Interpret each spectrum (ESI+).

{"spectrum_id": 1, "parent_mz": 314.2082, "charge_state": "1+", "mass": [56.0498, 69.0700, 70.0652, 72.0808, 82.0650, 84.0443, 84.0808, 86.0964, 110.0714, 112.1120, 114.0662, 116.0707, 120.0810, 122.0963, 124.1123, 128.0706, 129.1025, 130.0862, 139.1238, 157.0972, 168.1021, 182.0495, 201.1237, 215.1397, 223.1806, 251.1751, 269.1862, 314.2077], "int": [6, 5, 45, 15, 6, 4, 53, 16, 9, 6, 4, 8, 5, 10, 4, 5, 4, 5, 4, 5, 4, 8, 4, 9, 6, 11, 34, 100], "assignment": ["C3H6N+", "C5H9+", "C4H8N+", "C4H10N+", "C5H8N+", "C4H6NO+", "C5H10N+", "C5H12N+", "C5H8N3+", "C7H14N+", "C4H8N3O+", "C5H10NO2+", "C8H10N+", "C8H12N+", "C8H14N+", "C6H10NO2+", "C6H13N2O+", "C6H12NO2+", "C8H15N2+", "C7H13N2O2+", "C9H14NO2+", "", "C9H17N2O3+", "C10H19N2O3+", "C13H23N2O+", "C14H23N2O2+", "C14H25N2O3+", "precursor"]}
Call: Best ion formula, uncertain: C15H28N3O4+. This spectrum alone may not be enough to confirm it. Estimated probability 0.76. It comes off at 3.2 min.
Candidates for C15H27N3O4 [M+H]+, with the chance of each: Val-Val-Pro, CC(C)C(N)C(=O)NC(C(=O)N1CCCC1C(=O)O)C(C)C, p=0.32 | none of these, p=0.68

{"spectrum_id": 2, "parent_mz": 307.2023, "mass": [60.0446, 67.0544, 69.0700, 70.0651, 72.0444, 72.0808, 74.0235, 84.0808, 85.0648, 86.0964, 95.0491, 102.0913, 110.0713, 114.0914, 116.0705, 121.0886, 122.0716, 126.0914, 128.1068, 130.0863, 136.1121, 146.0603, 150.0662, 175.1197, 220.1689, 265.1917, 272.1711, 307.2013], "int": [4, 5, 5, 12, 3, 3, 2, 53, 5, 24, 2, 4, 2, 5, 2, 3, 2, 5, 2, 11, 43, 5, 2, 2, 3, 4, 4, 100], "assignment": ["C2H6NO+", "C5H7+", "C5H9+", "C4H8N+", "C3H6NO+", "C4H10N+", "", "C5H10N+", "C5H9O+", "C5H12N+", "", "C5H12NO+", "", "C6H12NO+", "", "", "", "C7H12NO+", "", "C6H12NO2+", "C9H14N+", "C9H8NO+", "", "", "C14H22NO+", "C15H25N2O2+", "", "precursor"]}
Call: Best ion formula, uncertain: C17H27N2O3+. This spectrum alone may not be enough to confirm it. Estimated probability 0.57. It comes off at 3.2 min.

{"spectrum_id": 3, "parent_mz": 401.1152, "charge_state": "1+", "mass": [56.0497, 70.0288, 70.0652, 72.0443, 72.0807, 84.0446, 84.0808, 85.0648, 86.0964, 88.0215, 99.0552, 103.0212, 110.0712, 114.0372, 116.0706, 124.0757, 127.0502, 129.1017, 130.0867, 132.0478, 142.0863, 159.0587, 175.0532, 184.0967, 215.1391, 261.1257, 303.1371, 355.1605], "int": [4, 12, 53, 10, 18, 5, 28, 5, 25, 14, 21, 11, 6, 5, 12, 7, 5, 5, 6, 16, 20, 28, 7, 9, 5, 5, 100, 9], "assignment": ["C3H6N+", "C3H4NO+", "C4H8N+", "C3H6NO+", "C4H10N+", "C4H6NO+", "C5H10N+", "C5H9O+", "C5H12N+", "C3H6NS+", "C4H7N2O+", "C4H7OS+", "", "C5H8NS+", "C5H10NO2+", "C7H10NO+", "C5H7N2O2+", "C6H13N2O+", "C6H12NO2+", "C5H10NOS+", "C7H12NO2+", "C6H11N2OS+", "C6H11N2O2S+", "C9H14NO3+", "C10H19N2O3+", "", "C13H23N2O4S+", ""]}
Call: Tentatively S-acetylphosphopantotheine, CC(=O)SCCNC(=O)CCNC(=O)C(O)C(C)(C)COP(=O)(O)O (C13H25N2O8PS, [M+H]+). Estimated probability 0.57. It comes off at 3.2 min.
Candidates for C13H25N2O8PS [M+H]+, with the chance of each: S-acetylphosphopantotheine, CC(=O)SCCNC(=O)CCNC(=O)C(O)C(C)(C)COP(=O)(O)O, p=0.57 | none of these, p=0.43

{"spectrum_id": 4, "parent_mz": 780.3906, "charge_state": "1+", "mass": [55.0545, 56.0497, 70.0652, 72.0808, 74.0600, 84.0444, 84.0808, 86.0600, 86.0965, 98.0601, 110.0713, 116.0702, 126.0551, 138.0661, 139.0868, 156.0767, 162.1024, 166.0613, 167.0814, 207.1241, 209.0920, 225.0984, 227.1026, 235.1183, 243.1087, 340.1639, 437.2134, 780.3901], "int": [5, 9, 70, 47, 48, 7, 21, 7, 6, 12, 100, 4, 17, 6, 5, 6, 5, 10, 10, 4, 15, 13, 18, 20, 16, 4, 48, 30], "assignment": ["C4H7+", "C3H6N+", "C4H8N+", "C4H10N+", "C3H8NO+", "C4H6NO+", "C5H10N+", "C4H8NO+", "C5H12N+", "C5H8NO+", "C5H8N3+", "C5H10NO2+", "C6H8NO2+", "C6H8N3O+", "C7H11N2O+", "C6H10N3O2+", "C9H12N3+", "C7H8N3O2+", "C8H11N2O2+", "C10H15N4O+", "C10H13N2O3+", "C9H13N4O3+", "C10H15N2O4+", "", "C9H15N4O4+", "", "", "precursor"]}
Call: Best ion formula, uncertain: C34H54N9O12+. Estimated probability 0.59. It comes off at 3.2 min.
Candidates for C34H53N9O12 [M+H]+, with the chance of each: CC(=O)NC(C(=O)NC(C(=O)NC(C(=O)N1CCCC1C(=O)N1CCCC1C(=O)NC(Cc1cnc[nH]1)C(=O)NC(CO)C(=O)O)C(C)C)C(C)O)C(C)O (in silico), p=0.14 | none of these, p=0.86

{"spectrum_id": 5, "parent_mz": 330.1203, "charge_state": "1+", "mass": [60.0446, 70.0652, 71.0493, 72.0809, 74.0600, 84.0445, 84.0809, 85.0841, 86.0965, 95.0603, 98.0602, 105.0575, 112.0634, 112.0868, 115.0867, 116.0708, 120.0445, 130.0863, 132.0446, 137.0473, 154.0866, 158.0816, 159.0918, 175.1195, 217.1324, 229.1549, 244.1082, 286.1546], "int": [4, 67, 3, 11, 4, 4, 31, 3, 23, 7, 4, 27, 4, 4, 5, 16, 4, 5, 100, 11, 4, 4, 6, 4, 12, 6, 18, 5], "assignment": ["C2H6NO+", "C4H8N+", "", "C4H10N+", "C3H8NO+", "C4H6NO+", "C5H10N+", "", "", "C5H7N2+", "C5H8NO+", "C7H7N+•", "", "C5H10N3+", "C5H11N2O+", "C5H10NO2+", "C7H6NO+", "", "C8H6NO+", "C7H7NO2+•", "", "", "C10H11N2+", "", "", "", "C13H14N3O2+", ""]}
Call: Ion C15H16N5O4+, likely [M+H]+ of C15H15N5O4; structure open. Estimated probability 0.74. It comes off at 3.3 min.

{"spectrum_id": 6, "parent_mz": 382.2459, "charge_state": "1+", "mass": [70.0652, 72.0808, 83.0604, 84.0809, 86.0965, 93.0448, 95.0605, 110.0714, 120.0809, 130.0866, 136.0760, 138.0662, 178.1340, 223.1555, 245.1853, 251.1503, 382.2468], "int": [7, 3, 6, 13, 15, 5, 6, 100, 4, 3, 2, 5, 24, 33, 3, 31, 14], "assignment": ["C4H8N+", "", "C4H7N2+", "C5H10N+", "C5H12N+", "C5H5N2+", "C5H7N2+", "C5H8N3+", "", "", "", "C6H8N3O+", "C10H16N3+", "C11H19N4O+", "", "C12H19N4O2+", "precursor"]}
Call: [M+H]+ of C18H31N5O4; a weak lead is CCC(C)C(N)C(=O)NC(Cc1cnc[nH]1)C(=O)NC(CC(C)C)C(=O)O or something close to it. Likely class: Polypeptides. Estimated probability 0.52. It comes off at 3.3 min.
Candidates for C18H31N5O4 [M+H]+, with the chance of each: CC(C)CC(N)C(=O)NC(Cc1cnc[nH]1)C(=O)NC(CC(C)C)C(=O)O, p=0.15 | CCC(C)C(NC(=O)C(Cc1cnc[nH]1)NC(=O)C(N)CC(C)C)C(=O)O, p=0.09 | CCC(C)C(N)C(=O)NC(Cc1cnc[nH]1)C(=O)NC(CC(C)C)C(=O)O, p=0.05 | CCC(C)C(N)C(=O)NC(Cc1cnc[nH]1)C(=O)NC(C(=O)O)C(C)CC, p=0.04 | none of these, p=0.67

{"spectrum_id": 7, "parent_mz": 373.2815, "charge_state": "1+", "mass": [56.0497, 69.0701, 70.0652, 72.0808, 82.0655, 84.0445, 84.0808, 86.0964, 101.1076, 114.0665, 116.0709, 129.1022, 130.0501, 130.0868, 147.0764, 173.0926, 175.1201, 180.0766, 197.1644, 199.1805, 227.1757, 242.1862, 245.1874, 260.1968, 373.2806], "int": [4, 3, 20, 9, 3, 10, 100, 58, 4, 3, 4, 63, 11, 3, 17, 3, 2, 5, 6, 4, 2, 8, 4, 2, 22], "assignment": ["C3H6N+", "", "C4H8N+", "C4H10N+", "", "C4H6NO+", "C5H10N+", "C5H12N+", "", "", "", "C6H13N2O+", "C5H8NO3+", "", "C5H11N2O3+", "", "", "C8H10N3O2+", "C11H21N2O+", "C11H23N2O+", "", "C12H24N3O2+", "", "", "precursor"]}
Call: [M+H]+ of C18H36N4O4; a weak lead is Lys-Ile-Leu, CCC(C)C(NC(=O)C(N)CCCCN)C(=O)NC(CC(C)C)C(=O)O or something close to it. Likely class: Polypeptides. Estimated probability 0.52. It comes off at 3.3 min.

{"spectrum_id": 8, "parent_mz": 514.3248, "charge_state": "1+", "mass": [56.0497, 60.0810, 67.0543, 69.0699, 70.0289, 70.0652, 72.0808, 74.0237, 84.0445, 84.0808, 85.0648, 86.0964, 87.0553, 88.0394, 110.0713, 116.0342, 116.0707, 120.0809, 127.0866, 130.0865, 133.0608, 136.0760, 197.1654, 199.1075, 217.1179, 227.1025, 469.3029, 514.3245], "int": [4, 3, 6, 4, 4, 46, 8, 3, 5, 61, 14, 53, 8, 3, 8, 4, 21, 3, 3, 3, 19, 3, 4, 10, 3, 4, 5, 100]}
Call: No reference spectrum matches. Tentative formulas, best first: C24H44N5O7+ (100% of fragment height). If right, neutral C24H43N5O7, [M+H]+. Under C24H44N5O7+: peaks explained: 469.3029 C23H41N4O6+, 227.1025 C10H15N2O4+, 217.1179 C9H17N2O4+, 199.1075 C9H15N2O3+, 197.1654 C11H21N2O+, 136.0760 C8H10NO+, 133.0608 C4H9N2O3+, 130.0865 C6H12NO2+, 127.0866 C6H11N2O+, 120.0809 C8H10N+, 116.0707 C5H10NO2+, 116.0342 C4H6NO3+, 110.0713 C5H8N3+, 88.0394 C3H6NO2+, 87.0553 C3H7N2O+, 86.0964 C5H12N+, 85.0648 C5H9O+, 84.0808 C5H10N+, 84.0445 C4H6NO+, 74.0237 C2H4NO2+, 72.0808 C4H10N+, 70.0652 C4H8N+, 70.0289 C3H4NO+, 69.0699 C5H9+, 67.0543 C5H7+, 60.0810 C3H10N+, 56.0497 C3H6N+. It comes off at 3.3 min.

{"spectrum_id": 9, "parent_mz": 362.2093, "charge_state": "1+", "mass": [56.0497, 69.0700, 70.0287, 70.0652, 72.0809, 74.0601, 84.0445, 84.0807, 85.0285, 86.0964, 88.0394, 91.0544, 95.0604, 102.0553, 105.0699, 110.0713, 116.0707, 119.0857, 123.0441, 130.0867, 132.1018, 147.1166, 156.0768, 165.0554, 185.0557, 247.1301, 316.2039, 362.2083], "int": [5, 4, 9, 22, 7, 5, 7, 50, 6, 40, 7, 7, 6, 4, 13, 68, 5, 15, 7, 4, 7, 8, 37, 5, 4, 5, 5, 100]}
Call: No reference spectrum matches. Tentative formulas, best first: C19H28N3O4+ (94% of fragment height). By mass alone: 156.0768 C6H10N3O2+, 147.1166 C11H15+, 130.0867 C6H12NO2+, 123.0441 C7H7O2+, 119.0857 C9H11+, 116.0707 C5H10NO2+, 110.0713 C5H8N3+, 105.0699 C8H9+, 102.0553 C4H8NO2+, 95.0604 C5H7N2+, 91.0544 C7H7+, 88.0394 C3H6NO2+, 86.0964 C5H12N+, 85.0285 C4H5O2+, 84.0807 C5H10N+, 84.0445 C4H6NO+, 74.0601 C3H8NO+, 72.0809 C4H10N+, 70.0652 C4H8N+, 70.0287 C3H4NO+, 69.0700 C5H9+, 56.0497 C3H6N+. Often a marker: 110.0713 (histidine immonium), 86.0964 (leucine or isoleucine immonium), 84.0807 (lysine or pipecolate immonium); isomers are possible. It comes off at 3.3 min.

{"spectrum_id": 10, "parent_mz": 258.0801, "charge_state": "1+", "mass": [61.0108, 69.0700, 70.0652, 72.0808, 84.0807, 85.0283, 86.0965, 87.0263, 98.0962, 103.1228, 105.0005, 113.0711, 116.0706, 121.0649, 126.0551, 128.1071, 133.0319, 144.0807, 149.0596, 163.0386, 164.0706, 177.0546, 195.0652, 205.0494, 212.0736, 223.0603, 241.0708, 258.0791], "int": [26, 5, 24, 7, 9, 6, 49, 38, 4, 5, 4, 5, 5, 6, 33, 6, 82, 5, 6, 14, 39, 51, 43, 34, 5, 43, 5, 100], "assignment": ["C2H5S+", "C5H9+", "C4H8N+", "C4H10N+", "C5H10N+", "C4H5O2+", "C5H12N+", "C4H7S+", "C6H12N+", "", "C3H5O2S+", "", "C5H10NO2+", "C8H9O+", "C6H8NO2+", "C7H14NO+", "C5H9O2S+", "C10H10N+", "C9H9O2+", "C9H7O3+", "C9H10NO2+", "C10H9O3+", "C10H11O4+", "", "C10H14NO2S+", "", "", "precursor"]}
Call: Ion C11H16NO4S+, likely [M+H]+ of C11H15NO4S; structure open. Likely class: Carboxylic acids and derivatives. A better scan would help confirm this. Estimated probability 0.91. It comes off at 3.3 min.
Candidates for C11H15NO4S [M+H]+, with the chance of each: CSCCC(C(=O)O)n1ccc(=O)c(O)c1C, p=0.16 | CSCCC(C(=O)O)n1c(C)cc(O)cc1=O, p=0.07 | CSCCC(Nc1cc(O)cc(O)c1)C(=O)O (in silico), p=0.03 | none of these, p=0.74

{"spectrum_id": 11, "parent_mz": 295.1659, "charge_state": "1+", "mass": [55.0546, 70.0651, 72.0808, 84.0444, 84.0807, 86.0964, 91.0542, 95.0606, 96.0443, 98.0602, 107.0493, 114.0663, 114.0913, 116.0707, 119.0492, 120.0809, 121.0648, 123.0439, 130.0865, 131.1178, 136.0757, 139.0741, 166.0862, 166.1229, 182.1287, 249.1595, 277.1543, 295.1650], "int": [3, 7, 10, 3, 14, 9, 20, 2, 12, 3, 2, 6, 6, 5, 15, 11, 3, 4, 2, 5, 100, 2, 4, 3, 12, 3, 3, 34], "assignment": ["", "C4H8N+", "C4H10N+", "", "C5H10N+", "C5H12N+", "C7H7+", "", "C5H6NO+", "", "", "", "C6H12NO+", "C5H10NO2+", "C8H7O+", "C8H10N+", "", "", "", "C6H15N2O+", "C8H10NO+", "", "", "", "", "", "", "precursor"]}
Call: Likely H-Tyr-Ile-OH, CCC(C)C(NC(=O)C(N)Cc1ccc(O)cc1)C(=O)O or a close isomer (C15H22N2O4, [M+H]+). Likely class: Carboxylic acids and derivatives. Estimated probability 0.77. It comes off at 3.4 min.
Candidates for C15H22N2O4 [M+H]+, with the chance of each: H-Tyr-Leu-OH, CC(C)CC(NC(=O)C(N)Cc1ccc(O)cc1)C(=O)O, p=0.11 | H-Tyr-Ile-OH, CCC(C)C(NC(=O)C(N)Cc1ccc(O)cc1)C(=O)O, p=0.07 | none of these, p=0.82

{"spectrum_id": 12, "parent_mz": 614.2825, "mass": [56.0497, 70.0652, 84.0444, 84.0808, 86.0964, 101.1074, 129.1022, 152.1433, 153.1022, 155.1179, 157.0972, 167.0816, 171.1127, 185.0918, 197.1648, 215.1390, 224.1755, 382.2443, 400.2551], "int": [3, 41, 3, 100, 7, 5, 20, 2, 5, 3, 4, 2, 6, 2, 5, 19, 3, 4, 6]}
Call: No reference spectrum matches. No confident formula. By mass alone: 153.1022 C8H13N2O+, 129.1022 C6H13N2O+, 86.0964 C5H12N+, 84.0808 C5H10N+, 70.0652 C4H8N+. Often a marker: 84.0808 (lysine or pipecolate immonium), 70.0652 (proline immonium); isomers are possible. It comes off at 3.4 min.

{"spectrum_id": 13, "parent_mz": 334.1781, "charge_state": "1+", "mass": [56.0497, 61.0108, 70.0652, 72.0808, 84.0444, 84.0809, 86.0964, 104.0528, 116.0707, 120.0809, 127.0391, 146.0602, 147.0440, 162.0551, 163.0866, 172.1150, 188.0703, 190.0502, 205.1457, 208.0604, 217.1374, 246.1601, 247.1434, 288.1699, 290.1867, 292.1660, 316.1302, 334.1758], "int": [9, 8, 31, 6, 7, 33, 31, 16, 6, 8, 40, 7, 10, 34, 19, 11, 9, 8, 11, 14, 22, 8, 13, 6, 7, 6, 6, 100], "assignment": ["C3H6N+", "", "C4H8N+", "C4H10N+", "C4H6NO+", "C5H10N+", "C5H12N+", "", "C5H10NO2+", "C8H10N+", "C6H7O3+", "C9H8NO+", "C9H7O2+", "C9H8NO2+", "C9H11N2O+", "", "C11H10NO2+", "C10H8NO3+", "C13H19NO+•", "C10H10NO4+", "", "C14H20N3O+", "C14H19N2O2+", "C16H22N3O2+", "C16H24N3O2+", "C15H22N3O3+", "", "precursor"]}
Call: Best ion formula, uncertain: C17H24N3O4+. A better scan would help confirm this. Estimated probability 0.74. It comes off at 3.4 min.

{"spectrum_id": 14, "parent_mz": 383.1812, "charge_state": "1+", "mass": [56.0497, 70.0652, 72.0809, 84.0808, 86.0964, 95.0606, 110.0713, 116.0704, 120.0809, 129.1024, 130.0864, 147.1129, 163.0750, 173.0920, 178.1330, 191.0707, 209.0807, 223.1550, 249.0873, 251.1496, 320.1492, 383.1808], "int": [3, 16, 2, 100, 7, 2, 11, 4, 3, 3, 17, 12, 5, 2, 2, 11, 13, 2, 2, 3, 7, 34], "assignment": ["", "C4H8N+", "", "C5H10N+", "C5H12N+", "", "", "", "", "", "C6H12NO2+", "C6H15N2O2+", "C10H11O2+", "", "", "C11H11O3+", "C11H13O4+", "", "", "", "C17H22NO5+", "precursor"]}
Call: Ion C18H27N2O7+, likely [M+H]+ of C18H26N2O7; structure open. Likely class: Carboxylic acids and derivatives. Estimated probability 0.71. It comes off at 3.4 min.

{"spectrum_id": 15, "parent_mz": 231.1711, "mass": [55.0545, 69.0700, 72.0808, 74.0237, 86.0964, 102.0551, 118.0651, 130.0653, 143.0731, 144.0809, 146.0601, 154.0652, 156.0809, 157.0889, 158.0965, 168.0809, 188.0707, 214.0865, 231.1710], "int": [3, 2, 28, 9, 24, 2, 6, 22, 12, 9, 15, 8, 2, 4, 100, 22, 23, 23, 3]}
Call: Ion C11H23N2O3+, likely [M+H]+ of C11H22N2O3; structure open. Much of the strong signal is not assigned to this ion. It comes off at 3.4 min.

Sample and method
Organism: Mus musculus
MS platform: Q Exactive
Sample: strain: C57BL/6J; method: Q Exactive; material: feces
Data set: Hyperglycemic Gut Antibiotic Resilience
Repository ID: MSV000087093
